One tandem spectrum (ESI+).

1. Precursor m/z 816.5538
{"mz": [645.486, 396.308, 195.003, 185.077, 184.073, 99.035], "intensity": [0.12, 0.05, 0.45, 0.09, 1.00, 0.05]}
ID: Tentative composition C47H79NO8P+. Estimated probability 0.72. Eluted at 7.9 min. Energy setting: 30.
Fragment ions: m/z 184.073 C5H15NO4P+; m/z 645.486 C43H65O4+

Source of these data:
Organism: Caenorhabditis elegans
Acquired on: Thermo Orbitrap ID-X Tribrid
Genotype: osm-8(dr170) mutant
Method: positive mode lipidomics, C18
Material: whole worms (day 1 adults)
Time: day 1 adult
Medium: NGM plates with OP50, 51 mM NaCl
Run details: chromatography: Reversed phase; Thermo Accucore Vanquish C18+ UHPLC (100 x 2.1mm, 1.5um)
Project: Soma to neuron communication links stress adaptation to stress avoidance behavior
